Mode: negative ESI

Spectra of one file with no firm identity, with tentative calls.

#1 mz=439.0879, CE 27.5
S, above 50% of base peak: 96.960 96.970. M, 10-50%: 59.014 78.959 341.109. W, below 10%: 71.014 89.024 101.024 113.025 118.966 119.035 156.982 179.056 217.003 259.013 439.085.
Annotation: Low-mass fragments fit 89.024 C3H5O3-, 71.014 C3H3O2-, 59.014 C2H3O2-.

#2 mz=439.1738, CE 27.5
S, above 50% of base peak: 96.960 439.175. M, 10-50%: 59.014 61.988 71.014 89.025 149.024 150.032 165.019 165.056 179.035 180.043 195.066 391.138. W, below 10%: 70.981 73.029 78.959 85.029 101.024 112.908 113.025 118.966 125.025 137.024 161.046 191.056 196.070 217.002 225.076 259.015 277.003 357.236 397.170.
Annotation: Low-mass fragments fit 149.024 C8H5O3-, 137.024 C7H5O3-, 125.025 C6H5O3-, 113.025 C5H5O3-, 101.024 C4H5O3-, 89.025 C3H5O3-, 85.029 C4H5O2-, 71.014 C3H3O2-, 59.014 C2H3O2-.

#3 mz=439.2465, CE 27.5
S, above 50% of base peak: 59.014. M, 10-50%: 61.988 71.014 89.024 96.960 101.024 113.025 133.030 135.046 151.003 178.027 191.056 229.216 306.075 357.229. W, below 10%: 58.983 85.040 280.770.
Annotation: Low-mass fragments fit 113.025 C5H5O3-, 101.024 C4H5O3-, 89.024 C3H5O3-, 71.014 C3H3O2-, 59.014 C2H3O2-.

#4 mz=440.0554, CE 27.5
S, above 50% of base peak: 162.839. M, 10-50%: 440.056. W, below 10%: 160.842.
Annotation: Likely inorganic or metal-containing ion. Confidence 0.80.

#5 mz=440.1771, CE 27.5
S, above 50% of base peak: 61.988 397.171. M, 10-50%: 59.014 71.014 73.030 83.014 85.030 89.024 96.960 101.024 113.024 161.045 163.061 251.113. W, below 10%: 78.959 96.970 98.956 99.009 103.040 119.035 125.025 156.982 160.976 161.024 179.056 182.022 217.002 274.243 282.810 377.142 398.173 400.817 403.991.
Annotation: Best ion formula, uncertain: C17H30NO12-. Confidence 0.84.
Peaks: 59.014 C2H3O2-; 71.014 C3H3O2-; 73.030 C3H5O2-; 83.014 C4H3O2-; 85.030 C4H5O2-; 89.024 C3H5O3-; 99.009 C4H3O3-; 101.024 C4H5O3-; 103.040 C4H7O3-; 113.024 C5H5O3-; 119.035 C4H7O4-; 125.025 C6H5O3-; 161.024 C9H5O3-; 161.045 C6H9O5-; 163.061 C6H11O5-; 397.171 C16H29O11-

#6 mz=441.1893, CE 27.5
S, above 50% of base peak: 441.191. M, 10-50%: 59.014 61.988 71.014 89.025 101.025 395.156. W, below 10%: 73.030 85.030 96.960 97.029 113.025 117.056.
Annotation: Low-mass fragments fit 117.056 C5H9O3-, 113.025 C5H5O3-, 101.025 C4H5O3-, 97.029 C5H5O2-, 89.025 C3H5O3-, 85.030 C4H5O2-, 73.030 C3H5O2-, 71.014 C3H3O2-, 59.014 C2H3O2-. Candidate ion formulas, none certain: C21H33N2O4S2- (score 0.25, explains 90%).

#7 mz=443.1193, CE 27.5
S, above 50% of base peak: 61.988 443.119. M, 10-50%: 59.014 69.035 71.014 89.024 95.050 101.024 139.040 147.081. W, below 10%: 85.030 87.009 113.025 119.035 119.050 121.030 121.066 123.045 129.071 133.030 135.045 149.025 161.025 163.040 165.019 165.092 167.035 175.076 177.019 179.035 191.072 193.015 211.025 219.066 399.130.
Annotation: Ion formula C19H23O12-; adduct and structure open. Confidence 0.98.
Peaks: 59.014 C2H3O2-; 69.035 C4H5O-; 71.014 C3H3O2-; 85.030 C4H5O2-; 87.009 C3H3O3-; 89.024 C3H5O3-; 95.050 C6H7O-; 101.024 C4H5O3-; 113.025 C5H5O3-; 119.035 C4H7O4-; 121.030 C7H5O2-; 121.066 C8H9O-; 133.030 C8H5O2-; 139.040 C7H7O3-; 147.081 C10H11O-; 161.025 C9H5O3-; 191.072 C11H11O3-; 193.015 C9H5O5-; 211.025 C9H7O6-; 219.066 C12H11O4-; 399.130 C18H23O10-; 443.119 C19H23O12- precursor

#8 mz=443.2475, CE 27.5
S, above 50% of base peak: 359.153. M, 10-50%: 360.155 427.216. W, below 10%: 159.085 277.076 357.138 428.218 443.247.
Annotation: Candidate ion formulas, none certain: C23H39O6S- (score 0.85, explains 79%). Top candidate: [M-H]- of C23H40O6S. Under C23H39O6S-: fragment formulas: 427.216 C22H35O6S-, 359.153 C17H27O6S-.

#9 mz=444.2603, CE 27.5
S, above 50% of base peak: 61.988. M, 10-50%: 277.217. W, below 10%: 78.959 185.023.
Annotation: Candidate ion formulas, none certain: C22H38NO8- (score 0.87, explains 77%).

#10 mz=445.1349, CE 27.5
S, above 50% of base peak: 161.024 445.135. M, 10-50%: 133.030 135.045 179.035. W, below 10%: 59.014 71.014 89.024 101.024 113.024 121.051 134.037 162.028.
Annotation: [M-H]- of C19H26O12; a weak lead is O=C(C=Cc1ccc(O)c(O)c1)OCC1OC(OCC(O)C(O)CO)C(O)C(O)C1O or something close to it. Confidence 0.51.
Chance of each structure for C19H26O12 [M-H]-: O=C(C=Cc1ccc(O)c(O)c1)OCC1OC(OCC(O)C(O)CO)C(O)C(O)C1O 14%; O=C(C=Cc1ccc(O)c(O)c1)OC1C(O)C(CO)OC(OCC(O)C(O)CO)C1O (in silico) 3%; O=C(C=Cc1ccc(O)c(O)c1)OCC(O)C(O)COC1OC(CO)C(O)C(O)C1O (in silico) 3%; not listed 80%
Peaks: 59.014 C2H3O2-; 89.024 C3H5O3-; 133.030 C8H5O2-; 135.045 C8H7O2-; 161.024 C9H5O3-; 179.035 C9H7O4-; 445.135 C19H25O12- precursor

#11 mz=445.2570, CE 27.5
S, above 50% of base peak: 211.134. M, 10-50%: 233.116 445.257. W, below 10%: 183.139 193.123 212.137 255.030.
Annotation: Not annotated.

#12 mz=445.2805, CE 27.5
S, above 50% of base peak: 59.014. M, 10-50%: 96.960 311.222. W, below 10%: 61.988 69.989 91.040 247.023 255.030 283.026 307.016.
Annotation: Low-mass fragments fit 91.040 C3H7O3-, 59.014 C2H3O2-.

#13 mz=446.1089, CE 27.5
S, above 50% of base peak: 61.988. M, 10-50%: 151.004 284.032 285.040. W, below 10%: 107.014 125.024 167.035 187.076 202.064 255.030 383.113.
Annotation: Candidate ion formulas, none certain: C21H20NO10- (score 0.89, explains 89%). Under C21H20NO10-: fragments: 285.040 C15H9O6-, 187.076 C12H11O2-, 125.024 C6H5O3-.

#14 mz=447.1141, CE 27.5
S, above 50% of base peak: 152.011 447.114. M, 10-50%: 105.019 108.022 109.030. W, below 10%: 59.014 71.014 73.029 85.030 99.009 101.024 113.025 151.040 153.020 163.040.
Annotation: [M-H]- of C18H24O13; a weak lead is O=C(O)c1cc(OC2OC(CO)C(O)C(O)C2OC2OCC(O)(CO)C2O)ccc1O or something close to it. Likely class: Organooxygen compounds. Confidence 0.64.
Chance of each structure for C18H24O13 [M-H]-: O=C(O)c1cc(OC2OC(CO)C(O)C(O)C2OC2OCC(O)(CO)C2O)ccc1O 64%; not listed 36%
Peaks: 71.014 C3H3O2-; 105.019 C3H5O4-; 108.022 C6H4O2-•; 109.030 C6H5O2-; 152.011 C7H4O4-•; 153.020 C7H5O4-; 447.114 C18H23O13- precursor

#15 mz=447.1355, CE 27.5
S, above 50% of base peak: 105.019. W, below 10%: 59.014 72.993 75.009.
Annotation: Candidate ion formulas, none certain: C15H27O15- (score 0.70, explains 94%); C28H19N2O4- (score 0.30, explains 94%). Under C15H27O15-: main product ions: 105.019 C3H5O4-, 75.009 C2H3O3-.

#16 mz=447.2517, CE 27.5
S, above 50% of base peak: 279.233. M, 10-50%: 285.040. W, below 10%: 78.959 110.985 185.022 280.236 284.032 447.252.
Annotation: [M-H]- of C22H41O7P; a weak lead is CCCCCC=CCC=CCCCCCCCC(=O)OCC(O)COP(=O)(O)OC or something close to it. Likely class: Glycerophospholipids. Confidence 0.54.
Chance of each structure for C22H41O7P [M-H]-: CCCCCC=CCC=CCCCCCCCC(=O)OCC(O)COP(=O)(O)OC 54%; CCCCCC=CCC=CCCCCCCCC(=O)OC(CO)COP(=O)(O)OC (in silico) 6%; not listed 40%
Peaks: 78.959 O3P-; 110.985 CH4O4P-; 279.233 C18H31O2-; 447.252 C22H40O7P- precursor
